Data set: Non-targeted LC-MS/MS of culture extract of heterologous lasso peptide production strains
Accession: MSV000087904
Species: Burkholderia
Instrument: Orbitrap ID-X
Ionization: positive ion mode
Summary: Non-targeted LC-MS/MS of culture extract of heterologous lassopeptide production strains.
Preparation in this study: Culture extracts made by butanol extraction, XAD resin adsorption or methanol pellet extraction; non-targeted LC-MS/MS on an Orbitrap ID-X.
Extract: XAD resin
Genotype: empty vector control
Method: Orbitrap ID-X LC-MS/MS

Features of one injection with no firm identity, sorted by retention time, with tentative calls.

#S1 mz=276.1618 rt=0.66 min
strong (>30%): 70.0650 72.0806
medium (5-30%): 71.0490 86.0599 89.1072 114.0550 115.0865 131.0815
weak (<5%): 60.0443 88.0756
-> Fragments with one fitting formula: 114.0550 C5H8NO2+, 86.0599 C4H8NO+, 72.0806 C4H10N+, 71.0490 C4H7O+, 70.0650 C4H8N+.

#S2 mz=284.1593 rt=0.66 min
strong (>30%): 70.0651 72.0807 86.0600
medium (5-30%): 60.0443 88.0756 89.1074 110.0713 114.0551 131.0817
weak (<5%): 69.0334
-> Fragments with one fitting formula: 131.0817 C5H11N2O2+, 114.0551 C5H8NO2+, 110.0713 C5H8N3+, 89.1074 C4H13N2+, 88.0756 C4H10NO+, 86.0600 C4H8NO+, 72.0807 C4H10N+, 70.0651 C4H8N+, 60.0443 C2H6NO+.

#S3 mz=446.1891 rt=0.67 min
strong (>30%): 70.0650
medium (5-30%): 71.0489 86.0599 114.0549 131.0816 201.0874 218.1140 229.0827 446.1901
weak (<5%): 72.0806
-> Fragments with one fitting formula: 131.0816 C5H11N2O2+, 114.0549 C5H8NO2+, 86.0599 C4H8NO+, 71.0489 C4H7O+, 70.0650 C4H8N+. Ranked ion formulas (unconfirmed): C17H28N5O9+ 0.37.

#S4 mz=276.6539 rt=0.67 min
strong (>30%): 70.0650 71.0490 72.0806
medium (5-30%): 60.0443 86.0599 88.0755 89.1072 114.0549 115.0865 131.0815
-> Fragments with one fitting formula: 72.0806 C4H10N+, 71.0490 C4H7O+, 70.0650 C4H8N+, 60.0443 C2H6NO+.

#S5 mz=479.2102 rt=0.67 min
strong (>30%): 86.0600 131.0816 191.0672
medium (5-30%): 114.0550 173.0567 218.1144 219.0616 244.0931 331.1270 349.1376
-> Fragments with one fitting formula: 131.0816 C5H11N2O2+, 114.0550 C5H8NO2+, 86.0600 C4H8NO+.

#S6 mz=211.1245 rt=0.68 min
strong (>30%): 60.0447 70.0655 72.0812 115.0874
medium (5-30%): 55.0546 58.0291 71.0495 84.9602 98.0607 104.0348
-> Fragments with one fitting formula: 72.0812 C4H10N+, 60.0447 C2H6NO+, 55.0546 C4H7+.

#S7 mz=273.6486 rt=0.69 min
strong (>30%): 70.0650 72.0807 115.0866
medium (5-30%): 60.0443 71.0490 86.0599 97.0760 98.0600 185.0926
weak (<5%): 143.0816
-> Fragments with one fitting formula: 72.0807 C4H10N+, 71.0490 C4H7O+, 70.0650 C4H8N+, 60.0443 C2H6NO+.

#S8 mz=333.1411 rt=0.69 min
strong (>30%): 70.0650 [C4H8N+] 72.0807 [C4H10N+] 115.0865 [C5H11N2O+]
medium (5-30%): 60.0443 [C2H6NO+] 71.0490 [C4H7O+] 98.0600 [C5H8NO+] 112.0756 [C6H10NO+] 125.0710 [C6H9N2O+] 157.0975 [C7H13N2O2+] 173.0564 [C6H9N2O4+]
-> Likely formula C12H20N4O7 ([M+H]+, ion C12H21N4O7+). Estimated probability 0.81.
